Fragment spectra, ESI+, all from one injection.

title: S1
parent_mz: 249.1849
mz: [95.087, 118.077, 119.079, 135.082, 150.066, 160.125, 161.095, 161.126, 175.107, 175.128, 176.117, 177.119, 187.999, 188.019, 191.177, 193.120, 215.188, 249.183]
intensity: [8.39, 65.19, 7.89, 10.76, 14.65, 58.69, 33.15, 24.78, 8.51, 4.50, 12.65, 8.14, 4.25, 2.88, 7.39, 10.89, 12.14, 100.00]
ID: Ranked ion formulas (unconfirmed): C16H25O2+ (34% of fragment height). Elutes at 7.8 min.

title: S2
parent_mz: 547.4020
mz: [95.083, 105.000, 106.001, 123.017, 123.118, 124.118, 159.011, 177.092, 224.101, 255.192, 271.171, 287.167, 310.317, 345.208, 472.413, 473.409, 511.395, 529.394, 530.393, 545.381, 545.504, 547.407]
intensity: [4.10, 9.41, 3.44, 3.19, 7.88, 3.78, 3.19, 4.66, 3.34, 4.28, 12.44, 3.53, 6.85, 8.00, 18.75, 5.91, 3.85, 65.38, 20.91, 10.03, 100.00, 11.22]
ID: Composition C30H59O6S+; not identified further. This scan alone may not settle the call. Elutes at 7.8 min.

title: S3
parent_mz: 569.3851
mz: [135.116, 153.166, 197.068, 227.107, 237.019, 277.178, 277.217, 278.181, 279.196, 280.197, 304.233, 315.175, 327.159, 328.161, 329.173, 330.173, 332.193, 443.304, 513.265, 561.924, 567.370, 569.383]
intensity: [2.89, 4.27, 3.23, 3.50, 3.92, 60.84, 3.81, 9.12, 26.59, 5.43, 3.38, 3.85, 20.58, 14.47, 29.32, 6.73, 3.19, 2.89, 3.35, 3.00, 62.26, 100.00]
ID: Tentative composition C35H53O6+. This scan alone may not settle the call. Elutes at 7.8 min.

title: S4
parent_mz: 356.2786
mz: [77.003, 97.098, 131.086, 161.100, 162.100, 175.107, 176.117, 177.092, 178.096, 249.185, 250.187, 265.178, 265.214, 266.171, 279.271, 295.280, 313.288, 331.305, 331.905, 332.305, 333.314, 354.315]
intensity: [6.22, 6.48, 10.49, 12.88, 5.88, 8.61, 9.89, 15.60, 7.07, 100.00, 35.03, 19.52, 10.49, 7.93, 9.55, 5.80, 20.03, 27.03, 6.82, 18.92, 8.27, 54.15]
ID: Tentative composition C20H38NO4+. This scan alone may not settle the call. Much of the strong signal is not assigned to this ion. Elutes at 7.8 min.

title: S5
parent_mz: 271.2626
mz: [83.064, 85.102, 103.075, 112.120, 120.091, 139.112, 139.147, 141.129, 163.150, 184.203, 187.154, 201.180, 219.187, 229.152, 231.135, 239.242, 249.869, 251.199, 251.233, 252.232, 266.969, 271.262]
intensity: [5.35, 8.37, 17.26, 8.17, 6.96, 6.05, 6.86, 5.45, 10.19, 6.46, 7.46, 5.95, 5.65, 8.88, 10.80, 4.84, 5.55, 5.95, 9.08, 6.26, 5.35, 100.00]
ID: Composition C17H35O2+; not identified further. This scan alone may not settle the call. Elutes at 7.8 min.

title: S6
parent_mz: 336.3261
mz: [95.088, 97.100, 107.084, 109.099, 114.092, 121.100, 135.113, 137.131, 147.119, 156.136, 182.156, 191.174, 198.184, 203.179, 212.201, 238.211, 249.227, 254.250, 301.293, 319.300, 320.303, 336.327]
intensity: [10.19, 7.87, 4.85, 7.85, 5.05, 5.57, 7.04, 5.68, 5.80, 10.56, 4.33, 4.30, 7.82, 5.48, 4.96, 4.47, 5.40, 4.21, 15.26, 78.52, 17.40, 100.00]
annotation: [null, "C7H13+", null, null, "C6H12NO+", "C9H13+", null, "C10H17+", null, null, null, null, "C12H24NO+", null, "C13H26NO+", null, null, null, null, "C22H39O+", null, "C22H42NO+ precursor"]
ID: Tentative composition C22H42NO+. (p = 0.81). Elutes at 7.9 min.

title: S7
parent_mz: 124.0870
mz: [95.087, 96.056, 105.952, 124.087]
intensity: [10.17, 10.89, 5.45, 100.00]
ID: C6H10N3+; most likely C6H9N3 as [M+H]+. No structure assigned. Elutes at 7.9 min.

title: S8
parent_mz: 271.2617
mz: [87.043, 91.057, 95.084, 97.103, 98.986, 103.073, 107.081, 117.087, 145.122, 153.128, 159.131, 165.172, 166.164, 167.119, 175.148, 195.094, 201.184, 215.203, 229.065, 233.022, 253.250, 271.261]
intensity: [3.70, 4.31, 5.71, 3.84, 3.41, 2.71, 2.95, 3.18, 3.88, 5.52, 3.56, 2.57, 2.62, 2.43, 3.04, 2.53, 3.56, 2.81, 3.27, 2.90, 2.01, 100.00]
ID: Tentative composition C17H35O2+. This scan alone may not settle the call. Elutes at 7.8 min.

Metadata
Organism or sample type: Homo sapiens
Instrument: maXis
This injection: dentition stage: Mixed; material: saliva; clinical group: severe dental caries; method: C18 reverse phase, ESI positive, maXis; extract: methanol-water (4:1)
Dataset: Children Saliva
